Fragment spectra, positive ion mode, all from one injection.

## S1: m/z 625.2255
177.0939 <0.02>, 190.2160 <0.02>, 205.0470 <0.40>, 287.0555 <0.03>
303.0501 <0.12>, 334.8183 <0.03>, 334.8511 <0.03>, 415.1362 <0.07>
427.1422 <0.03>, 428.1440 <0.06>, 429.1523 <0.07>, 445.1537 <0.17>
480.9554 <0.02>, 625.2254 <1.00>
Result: Ion formula probably C31H38NaO12+. This scan alone may not settle the call. tR 283 s.

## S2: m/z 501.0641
199.0213 <0.14>, 325.0319 <1.00> C15H10NaO7+, 501.0629 <0.21> precursor
Result: Composition C21H18NaO13+; not identified further. This scan alone may not settle the call. (p = 0.96). tR 286 s.

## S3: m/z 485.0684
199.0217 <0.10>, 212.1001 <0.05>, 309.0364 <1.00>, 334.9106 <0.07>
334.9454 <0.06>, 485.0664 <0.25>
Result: Composition C21H18NaO12+; not identified further. This scan alone may not settle the call. tR 293 s.

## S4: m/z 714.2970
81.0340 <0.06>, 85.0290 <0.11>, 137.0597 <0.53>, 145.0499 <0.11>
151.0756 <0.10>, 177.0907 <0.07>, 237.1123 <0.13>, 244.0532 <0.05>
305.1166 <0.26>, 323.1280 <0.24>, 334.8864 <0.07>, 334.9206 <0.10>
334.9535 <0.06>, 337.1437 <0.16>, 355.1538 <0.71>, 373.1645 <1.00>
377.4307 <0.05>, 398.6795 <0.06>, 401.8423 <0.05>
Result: Ion formula probably C33H48NO16+. This scan alone may not settle the call. tR 295 s.

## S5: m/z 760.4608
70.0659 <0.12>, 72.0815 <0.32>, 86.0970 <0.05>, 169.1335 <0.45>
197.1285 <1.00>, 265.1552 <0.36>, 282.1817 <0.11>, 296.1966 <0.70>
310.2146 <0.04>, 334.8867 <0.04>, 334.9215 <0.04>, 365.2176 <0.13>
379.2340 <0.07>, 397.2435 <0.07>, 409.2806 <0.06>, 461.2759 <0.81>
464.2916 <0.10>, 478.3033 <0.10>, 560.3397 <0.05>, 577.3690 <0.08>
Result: Fragments with one fitting formula: 86.0970 C5H12N+, 72.0815 C4H10N+, 70.0659 C4H8N+. No formula scored well. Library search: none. tR 298 s.

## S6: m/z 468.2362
86.0970 <0.07> C5H12N+, 104.1074 <0.90> C5H14NO+, 184.0733 <1.00> C5H15NO4P+, 334.8933 <0.05>
334.9313 <0.05>, 450.2279 <0.12> C20H37NO8P+, 468.2364 <0.45> precursor
Result: Tentatively the lipid LPC 12:2;O2 (C20H38NO9P, [M+H]+). (p = 0.57). tR 304 s.

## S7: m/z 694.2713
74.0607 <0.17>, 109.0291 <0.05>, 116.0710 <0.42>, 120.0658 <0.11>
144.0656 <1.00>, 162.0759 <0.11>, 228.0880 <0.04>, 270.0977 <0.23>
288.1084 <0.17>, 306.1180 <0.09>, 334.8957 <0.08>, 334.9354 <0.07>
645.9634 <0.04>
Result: Fragments with one fitting formula: 144.0656 C6H10NO3+, 120.0658 C4H10NO3+, 116.0710 C5H10NO2+, 74.0607 C3H8NO+. No formula scored well. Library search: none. tR 304 s.

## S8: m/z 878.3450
85.0291 <0.15> C4H5O2+, 97.0291 <0.11> C5H5O2+, 107.0495 <1.00> C7H7O+, 109.0289 <0.09> C6H5O2+
127.0393 <0.41> C6H7O3+, 137.0598 <0.20> C8H9O2+, 145.0499 <0.19> C6H9O4+, 149.0600 <0.55> C9H9O2+
151.0755 <0.23> C9H11O2+, 167.0702 <0.10> C9H11O3+, 247.0963 <0.34> C12H16NaO4+, 293.1017 <0.45> C13H18NaO6+
311.1122 <0.56> C13H20NaO7+, 325.1439 <0.12>, 334.9086 <0.15>, 334.9480 <0.15>
343.1545 <0.33>, 371.1487 <0.26> C19H24NaO6+, 413.1602 <0.08>, 479.1721 <0.10>
670.4553 <0.09>, 746.2416 <0.09>
Result: Ion formula probably C40H57NNaO19+. Another ion of the same compound would help confirm this. (p = 0.54). tR 307 s.

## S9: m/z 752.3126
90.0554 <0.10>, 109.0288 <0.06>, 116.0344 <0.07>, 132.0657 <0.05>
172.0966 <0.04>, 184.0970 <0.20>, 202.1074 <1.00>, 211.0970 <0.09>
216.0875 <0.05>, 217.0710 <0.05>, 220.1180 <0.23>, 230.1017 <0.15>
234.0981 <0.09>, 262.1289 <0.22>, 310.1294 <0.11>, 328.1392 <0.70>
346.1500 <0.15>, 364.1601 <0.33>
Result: Fragments with one fitting formula: 116.0344 C4H6NO3+, 90.0554 C3H8NO2+. No formula scored well. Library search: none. tR 313 s.

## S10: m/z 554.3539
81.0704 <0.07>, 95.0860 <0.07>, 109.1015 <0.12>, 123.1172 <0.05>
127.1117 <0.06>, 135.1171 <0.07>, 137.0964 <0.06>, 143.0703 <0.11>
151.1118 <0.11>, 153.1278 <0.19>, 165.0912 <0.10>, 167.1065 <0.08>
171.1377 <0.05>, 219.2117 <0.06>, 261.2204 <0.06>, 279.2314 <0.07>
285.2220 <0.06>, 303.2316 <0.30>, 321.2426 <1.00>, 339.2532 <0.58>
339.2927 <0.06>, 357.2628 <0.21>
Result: Ion C26H52NO11+, likely [M+NH4]+ of C26H48O11; structure open. Much of the strong signal is not assigned to this ion. tR 314 s.

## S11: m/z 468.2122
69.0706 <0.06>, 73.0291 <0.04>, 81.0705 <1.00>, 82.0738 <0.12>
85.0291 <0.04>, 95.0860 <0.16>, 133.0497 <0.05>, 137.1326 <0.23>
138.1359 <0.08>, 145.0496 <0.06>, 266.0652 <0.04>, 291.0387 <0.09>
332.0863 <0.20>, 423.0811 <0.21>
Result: Fragments with one fitting formula: 137.1326 C10H17+, 95.0860 C7H11+, 81.0705 C6H9+, 69.0706 C5H9+. No formula scored well. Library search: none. tR 319 s.

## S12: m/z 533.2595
85.0290 <0.45> C4H5O2+, 91.0395 <0.05> C3H7O3+, 97.0288 <0.09> C5H5O2+, 127.0393 <0.25> C6H7O3+
135.0808 <0.12> C9H11O+, 145.0496 <0.59> C6H9O4+, 163.0602 <0.06> C6H11O5+, 165.1274 <0.25> C11H17O+
175.1480 <0.06>, 189.0754 <0.06>, 191.1432 <1.00> C13H19O+, 193.1591 <0.21> C13H21O+
207.1376 <0.06>, 209.1536 <0.23> C13H21O2+, 249.0282 <0.08>, 291.0390 <0.20>
334.9640 <0.07>, 353.1926 <0.05>, 367.1420 <0.06>, 371.2068 <0.12> C19H31O7+
487.1846 <0.38>, 533.2598 <0.86> precursor
Result: Ion formula probably C25H41O12+. (p = 0.67). tR 321 s.

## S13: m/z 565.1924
69.0342 <0.07> C4H5O+, 71.0500 <0.26> C4H7O+, 82.9089 <0.04>, 85.0291 <0.35> C4H5O2+
129.0550 <0.18> C6H9O3+, 257.0811 <1.00> C15H13O4+, 299.0916 <0.11> C17H15O5+, 323.0903 <0.07>
334.8573 <0.08>, 334.8990 <0.13>, 349.1091 <0.06>, 367.1172 <0.09>
Result: Tentatively CC1OC(OCC2OC(Oc3cc(O)c4c(c3)OC(c3ccccc3)CC4=O)C(O)C(O)C2O)C(O)C(O)C1O or a related isomer (C27H32O13, [M+H]+). Likely class: Flavonoids. (p = 0.52). tR 322 s.
Ranked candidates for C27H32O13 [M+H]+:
  CC1OC(OCC2OC(Oc3cc(O)c4c(c3)OC(c3ccccc3)CC4=O)C(O)C(O)C2O)C(O)C(O)C1O 0.33
  Pinocembrin 7-rhamnosylglucoside, CC1OC(OC2C(Oc3cc(O)c4c(c3)OC(c3ccccc3)CC4=O)OC(CO)C(O)C2O)C(O)C(O)C1O 0.11
  not listed 0.56

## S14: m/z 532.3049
86.0970 <0.05> C5H12N+, 104.1074 <0.61> C5H14NO+, 184.0734 <1.00> C5H15NO4P+, 335.1338 <0.06>
496.2805 <0.06>, 514.2930 <0.27> C26H45NO7P+
Result: Likely the lipid PC 18:3 (C26H46NO8P, [M+H]+). (p = 0.74). tR 379 s.

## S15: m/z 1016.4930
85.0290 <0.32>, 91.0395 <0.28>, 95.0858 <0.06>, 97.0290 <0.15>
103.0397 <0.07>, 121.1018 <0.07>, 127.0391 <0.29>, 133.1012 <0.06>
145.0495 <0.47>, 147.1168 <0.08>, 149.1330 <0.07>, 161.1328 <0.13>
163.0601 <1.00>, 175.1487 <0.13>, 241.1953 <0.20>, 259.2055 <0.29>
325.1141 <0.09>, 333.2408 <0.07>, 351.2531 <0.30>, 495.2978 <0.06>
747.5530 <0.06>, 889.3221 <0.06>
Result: Fragments with one fitting formula: 161.1328 C12H17+, 149.1330 C11H17+, 147.1168 C11H15+, 133.1012 C10H13+, 121.1018 C9H13+, 103.0397 C4H7O3+, 97.0290 C5H5O2+, 95.0858 C7H11+, 91.0395 C3H7O3+, 85.0290 C4H5O2+. No formula scored well. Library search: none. tR 403 s.

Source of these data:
Organism: Anemone tomentosa
MS platform: Orbitrap Fusion
Material: leaf
Setting: botanical garden, adult live plants
Project: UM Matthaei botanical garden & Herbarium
